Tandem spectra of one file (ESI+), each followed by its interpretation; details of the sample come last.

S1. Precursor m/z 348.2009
313.2385 100
212.1319 113
211.1317 999 C12H19O3+ loss of C4H11NO4
172.1138 108
169.1211 147 C10H17O2+ loss of C6H13NO5
152.1187 167
151.1114 819 C10H15O+ loss of C6H15NO6
133.1005 100
123.1167 147 C9H15+
109.0978 152
105.0742 90
93.0707 147 C7H9+
89.0580 82
79.0539 100 C6H7+
Annotation: Best ion formula, uncertain: C16H30NO7+. It comes off at 4.2 min.
Possible structures for C16H26O7 [M+NH4]+ (probability): Picrocrocin, CC1=C(C=O)C(C)(C)CC(OC2OC(CO)C(O)C(O)C2O)C1: 0.07; CC(=O)OCC1OC(C(C)(C)C)C(OC(C)=O)C1COC(C)=O: 0.04; CCCC1(CCOC(C)=O)CC(OC(C)=O)C(COC(C)=O)O1: 0.04; not listed: 0.85

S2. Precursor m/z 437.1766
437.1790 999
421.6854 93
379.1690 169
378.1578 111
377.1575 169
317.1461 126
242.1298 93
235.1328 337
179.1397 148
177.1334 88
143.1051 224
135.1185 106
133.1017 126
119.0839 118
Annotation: Best ion formula, uncertain: C20H30NaO9+. This scan alone may not settle the call. It comes off at 4.3 min.

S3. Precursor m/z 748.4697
748.4738 326 C34H70NO16+ precursor
745.4324 121
738.9127 84
731.4460 171
671.2806 128
404.0765 91
363.1790 82 C20H27O6+
273.1701 123 C14H25O5+
230.1455 119
229.1443 999 C12H21O4+
211.1374 169
177.1044 160
165.0744 87 C6H13O5+
133.0858 319
Annotation: C34H70NO16+; most likely C34H66O16 as [M+NH4]+. No structure assigned. This scan alone may not settle the call. It comes off at 4.2 min.
Possible structures for C34H66O16 [M+NH4]+ (probability): O=C(O)CCCCCCCCC(=O)OCCOCCOCCOCCOCCOCCOCCOCCOCCOCCOCCOCCO (in silico): 0.07; O=C(CCCCCCCCC(=O)OCCOCCOCCOCCOCCOCCO)OCCOCCOCCOCCOCCOCCO (in silico): 0.05; not listed: 0.88

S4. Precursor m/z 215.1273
215.1268 278 C11H19O4+ precursor
155.9769 59
155.1061 88 C9H15O2+ loss of C2H4O2
153.1277 78 C10H17O+ loss of CH2O3
150.9708 78
102.8855 59
95.0847 999 C7H11+ loss of C4H8O4
94.9667 91
88.0702 104
Annotation: Best ion formula, uncertain: C11H19O4+. It comes off at 4.3 min.
Possible structures for C11H18O4 [M+H]+ (probability): dimethyl 1,3-dimethylcyclopentane-1,3-dicarboxylate, COC(=O)C1(C)CCC(C)(C(=O)OC)C1: 0.11; not listed: 0.89

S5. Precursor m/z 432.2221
430.2079 57
377.1569 80
373.1421 59
355.1821 105
297.1753 60
295.1552 819 C16H23O5+ loss of C4H11NO4
236.1371 271
235.1341 999 C17H17N+•
176.1176 113
175.1122 293 C12H15O+
148.0843 57
131.0864 168
118.0810 68
117.0682 79
Annotation: Best ion formula, uncertain: C20H34NO9+. This scan alone may not settle the call. It comes off at 4.2 min.

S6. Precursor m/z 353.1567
353.1556 999 C16H26NaO7+ precursor
343.0111 17
335.2844 20
294.1395 16
293.1379 139 C16H21O5+ loss of H5NaO2
235.1350 56
235.1096 22
233.1124 29
211.1337 51 C12H19O3+ loss of C4H7NaO4
200.1825 17
175.1179 22
151.1120 105 C10H15O+
134.1072 21
109.0993 18
Annotation: Best ion formula, uncertain: C16H26NaO7+. It comes off at 4.2 min.

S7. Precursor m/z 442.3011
442.3065 110
439.1937 81
426.2783 101
425.2779 280
385.3574 79
381.1528 86
216.9958 68
212.1359 66
144.1095 90
143.1056 999 C8H15O2+
143.0685 106
138.0788 86
133.0866 172
89.0619 97
Annotation: Tentatively CCCCCC(=O)OCCOCCOCCOCCOCCOCCOCCO (C20H40O9, [M+NH4]+). This scan alone may not settle the call. It comes off at 4.2 min.
Possible structures for C20H40O9 [M+NH4]+ (probability): CCCCCC(=O)OCCOCCOCCOCCOCCOCCOCCO: 0.66; not listed: 0.34

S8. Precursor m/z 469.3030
467.2719 58
467.2295 58
461.2350 51
448.2849 51
437.2296 91
428.2492 60
245.1250 62
227.0932 52
210.1175 51
155.0942 55
143.1062 999 C8H15O2+
129.0895 60
115.0702 49
89.0585 103 C4H9O2+
Annotation: Ion formula C22H45O10+; adduct and structure open. This scan alone may not settle the call. It comes off at 4.3 min.

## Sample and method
Organism: Homo sapiens
Instrument: maXis
Study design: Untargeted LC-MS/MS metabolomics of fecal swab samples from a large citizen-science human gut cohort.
Clinical group: unhealthy (not otherwise specified)
Material: feces
Extract: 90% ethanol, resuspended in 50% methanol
Dataset: AmericanGut3K dataset
